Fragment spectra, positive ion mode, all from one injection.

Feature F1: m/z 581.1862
127.0387 72 C6H7O3+
389.0880 238
390.0950 49
404.1107 132 C20H20O9+•
405.1153 55
419.1331 999 C21H23O9+
420.1355 235
579.3122 190
Annotation?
Tentatively COc1ccc(-c2oc3c(OC)c(OC)c(OC)c(OC)c3c(=O)c2OC2OC(CO)C(O)C(O)C2O)cc1OC or a related isomer (C27H32O14, [M+H]+). Likely class: Flavonoids. Estimated probability 0.51. tR 4.9 min.
Candidates for C27H32O14 [M+H]+, with the chance of each: COc1ccc(-c2oc3c(OC)c(OC)c(OC)c(OC)c3c(=O)c2OC2OC(CO)C(O)C(O)C2O)cc1OC: 0.11 | none of these: 0.89

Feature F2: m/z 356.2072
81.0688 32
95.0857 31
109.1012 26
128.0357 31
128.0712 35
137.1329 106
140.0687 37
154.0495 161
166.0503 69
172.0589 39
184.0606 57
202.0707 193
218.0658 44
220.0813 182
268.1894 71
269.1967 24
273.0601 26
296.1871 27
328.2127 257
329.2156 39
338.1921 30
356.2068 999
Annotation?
Mass differences fit CO to 328.2127. By mass alone: 154.0495 C7H8NO3+, 109.1012 C8H13+, 95.0857 C7H11+. No formula scored well. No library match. tR 4.9 min.

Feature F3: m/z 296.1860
95.0848 26 C7H11+
126.0531 35
137.1324 38 C10H17+
140.0707 66 C7H10NO2+
142.0500 27 C6H8NO3+
152.0707 35 C8H10NO2+
160.0593 38 C6H10NO4+
186.0761 36 C8H12NO4+
200.0926 72
204.1735 31 C14H22N+ (C2H4O4 lost)
216.1744 23 C15H22N+ (CH4O4 lost)
232.1693 51 C15H22NO+ (CH2O2 + H2O lost)
234.1497 85
234.1839 70
236.1633 57 C14H22NO2+ (C2H4O2 lost)
248.1639 263 C15H22NO2+ (CH4O2 lost)
249.1699 38
260.1642 30 C16H22NO2+ (2 H2O lost)
266.1734 23
278.1755 270 C16H24NO3+ (H2O lost)
279.1773 41
296.1855 999 precursor
Which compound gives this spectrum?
C16H26NO4+; most likely C16H25NO4 as [M+H]+. No structure assigned. Estimated probability 0.82. tR 5.0 min.
Candidates for C16H25NO4 [M+H]+, with the chance of each: penicillenol C1, CC=CCCCC(C)C(O)=C1C(=O)C(C(C)O)N(C)C1=O: 0.15 | none of these: 0.85

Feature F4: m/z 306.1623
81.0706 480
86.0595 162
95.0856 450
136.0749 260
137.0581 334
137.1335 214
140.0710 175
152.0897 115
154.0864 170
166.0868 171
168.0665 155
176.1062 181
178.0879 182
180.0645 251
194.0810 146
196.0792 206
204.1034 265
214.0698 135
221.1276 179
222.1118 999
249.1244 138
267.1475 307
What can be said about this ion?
By mass alone: 95.0856 C7H11+, 86.0595 C4H8NO+. No formula scored well. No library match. tR 5.0 min.

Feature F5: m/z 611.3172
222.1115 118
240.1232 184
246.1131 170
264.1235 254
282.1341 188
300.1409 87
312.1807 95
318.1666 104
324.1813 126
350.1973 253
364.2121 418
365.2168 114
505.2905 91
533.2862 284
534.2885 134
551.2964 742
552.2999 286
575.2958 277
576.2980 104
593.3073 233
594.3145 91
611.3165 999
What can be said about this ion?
Mass differences fit H2O to 593.3073, 2 H2O to 575.2958, C2H4O2 to 551.2964. No formula scored well. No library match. tR 5.0 min.

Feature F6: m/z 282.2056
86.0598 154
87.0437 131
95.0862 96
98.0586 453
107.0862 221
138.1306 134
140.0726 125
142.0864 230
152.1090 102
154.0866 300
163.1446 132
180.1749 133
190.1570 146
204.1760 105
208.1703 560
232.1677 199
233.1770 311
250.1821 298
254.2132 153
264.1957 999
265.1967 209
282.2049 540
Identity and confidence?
Mass differences fit H2O to 264.1957. By mass alone: 154.0866 C8H12NO2+, 142.0864 C7H12NO2+, 87.0437 C4H7O2+, 86.0598 C4H8NO+. No formula scored well. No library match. tR 5.0 min.

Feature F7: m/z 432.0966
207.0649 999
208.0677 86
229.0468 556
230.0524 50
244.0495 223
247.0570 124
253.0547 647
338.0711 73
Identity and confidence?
No formula scored well. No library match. tR 5.1 min.

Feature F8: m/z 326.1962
81.0702 56 C6H9+
95.0854 55 C7H11+
110.0596 23 C6H8NO+
124.0391 30 C6H6NO2+
126.0552 30 C6H8NO2+
128.0345 38 C5H6NO3+
128.0713 31 C6H10NO2+
137.1318 116 C10H17+
142.0503 56 C6H8NO3+
154.0501 73 C7H8NO3+
170.0454 23 C7H8NO4+
172.0607 165 C7H10NO4+
184.0605 21 C8H10NO4+
188.0559 121 C7H10NO5+
190.0719 135
202.0708 58 C8H12NO5+
224.1641 48 C13H22NO2+
234.1471 23
252.1608 52
266.1757 70 C15H24NO3+ (C2H4O2 lost)
298.2021 22
326.1971 999 precursor
Best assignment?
Best ion formula, uncertain: C17H28NO5+. Estimated probability 0.64. tR 5.2 min.

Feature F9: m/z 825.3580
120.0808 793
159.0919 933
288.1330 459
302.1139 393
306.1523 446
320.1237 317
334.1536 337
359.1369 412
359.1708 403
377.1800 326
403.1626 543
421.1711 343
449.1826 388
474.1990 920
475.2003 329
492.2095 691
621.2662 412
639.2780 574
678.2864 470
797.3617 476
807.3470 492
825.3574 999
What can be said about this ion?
Mass differences fit H2O to 807.3470, CO to 797.3617. By mass alone: 159.0919 C10H11N2+, 120.0808 C8H10N+. Possible markers: 159.0919 (tryptophan immonium), 120.0808 (phenylalanine immonium). No formula scored well. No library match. tR 5.2 min.

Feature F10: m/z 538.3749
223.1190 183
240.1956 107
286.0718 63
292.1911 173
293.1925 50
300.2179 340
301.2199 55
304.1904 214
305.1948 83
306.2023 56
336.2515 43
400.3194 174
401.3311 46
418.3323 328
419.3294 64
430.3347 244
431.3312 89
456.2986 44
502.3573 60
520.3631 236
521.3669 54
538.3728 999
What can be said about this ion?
Mass differences fit H2O to 520.3631. No formula scored well. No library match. tR 5.3 min.

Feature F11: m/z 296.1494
81.0702 687 C6H9+
93.0706 197 C7H9+
95.0858 567 C7H11+
105.0698 280 C8H9+
132.0805 256 C9H10N+
134.0962 377 C9H12N+
135.1051 232
136.0754 346 C8H10NO+
151.0620 194 C8H9NO2+•
154.0492 913 C7H8NO3+
162.0920 547 C10H12NO+
164.0717 188
173.0567 205
180.0642 285
188.0636 236
190.0870 317 C11H12NO2+
192.0653 250 C10H10NO3+
206.0809 760 C11H12NO3+ (C4H10O2 lost)
228.0860 999 C10H14NO5+ (C5H8 lost)
233.0939 244
262.1101 289
280.1187 215 C14H18NO5+ (CH4 lost)
Which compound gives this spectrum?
C15H22NO5+; most likely C15H21NO5 as [M+H]+. No structure assigned. Estimated probability 0.79. tR 5.3 min.

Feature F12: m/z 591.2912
137.1324 47 C10H17+
188.0557 139 C7H10NO5+
206.0811 405 C11H12NO3+
207.0848 48
208.0961 186 C11H14NO3+
262.1068 85 C14H16NO4+
264.1239 65
280.1178 999 C14H18NO5+
281.1215 158
282.1328 461 C14H20NO5+
283.1364 60
310.1650 396 C16H24NO5+
311.1681 64
312.1793 59 C16H26NO5+
404.2439 152 C23H34NO5+
416.2416 86 C24H34NO5+
591.2914 974 precursor
Which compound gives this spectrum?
Best ion formula, uncertain: C30H43N2O10+. Estimated probability 0.55. tR 5.3 min.

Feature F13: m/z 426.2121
114.0902 22
137.1300 32
145.0666 20
149.1326 23 C11H17+
204.1753 30 C14H22N+
232.1692 102 C15H22NO+
233.1770 101 C15H23NO+•
250.1786 74
263.1439 26
318.1713 38
320.1859 87 C18H26NO4+
346.2010 137 C20H28NO4+ (CH4O4 lost)
347.2033 38
348.1828 58
362.1960 34 C20H28NO5+ (CH2O2 + H2O lost)
364.2102 68 C20H30NO5+ (CH2O3 lost)
380.2072 65 C20H30NO6+ (CH2O2 lost)
390.1906 76 C21H28NO6+ (2 H2O lost)
391.1948 25
408.2011 350 C21H30NO7+ (H2O lost)
409.2068 68
426.2126 999 precursor
What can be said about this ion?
Best ion formula, uncertain: C21H32NO8+. Estimated probability 0.67. tR 5.3 min.
Candidates for C21H31NO8 [M+H]+, with the chance of each: O-Desmethyltramadol glucuronide, CN(C)CC1CCCCC1(O)c1cccc(OC2OC(C(=O)O)C(O)C(O)C2O)c1: 0.45 | CNCC(c1ccc(OC2OC(C(=O)O)C(O)C(O)C2O)cc1)C1(O)CCCCC1: 0.07 | none of these: 0.48

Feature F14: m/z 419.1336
371.0760 85 C19H15O8+ (C2H8O lost)
374.0631 49
389.0869 999 C19H17O9+ (C2H6 lost)
390.0903 238
403.1027 59 C20H19O9+ (CH4 lost)
404.1099 147 C20H20O9+•
419.1339 297 precursor
What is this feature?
Tentatively 7-Hydroxy-3,3',4',5,6,8-hexamethoxyflavone, COc1ccc(-c2oc3c(OC)c(O)c(OC)c(OC)c3c(=O)c2OC)cc1OC or a related isomer (C21H22O9, [M+H]+). Likely class: Flavonoids. Estimated probability 0.53. tR 5.4 min.
Candidates for C21H22O9 [M+H]+, with the chance of each: COc1ccc(-c2oc3c(OC)c(OC)c(OC)c(O)c3c(=O)c2OC)cc1OC: 0.30 | Natsudaidain, COc1ccc(-c2oc3c(OC)c(OC)c(OC)c(OC)c3c(=O)c2O)cc1OC: 0.07 | 7-Hydroxy-3,3',4',5,6,8-hexamethoxyflavone, COc1ccc(-c2oc3c(OC)c(O)c(OC)c(OC)c3c(=O)c2OC)cc1OC: 0.05 | Gardenin A, COc1cc(-c2cc(=O)c3c(O)c(OC)c(OC)c(OC)c3o2)cc(OC)c1OC: 0.03 | none of these: 0.55

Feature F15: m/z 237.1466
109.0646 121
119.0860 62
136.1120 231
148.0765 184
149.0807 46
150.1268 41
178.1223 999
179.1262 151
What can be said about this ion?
By mass alone: 109.0646 C7H9O+. No formula scored well. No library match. tR 5.5 min.

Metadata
Source given for the study: food metagenome
Instrument: maXis
This injection: material: polluted grapefruit outer skin, washed, unexposed to air; method: dilution 1x; extract: ethanol
Study: GFOP - Food - Plate16 fruit/veg
Keywords: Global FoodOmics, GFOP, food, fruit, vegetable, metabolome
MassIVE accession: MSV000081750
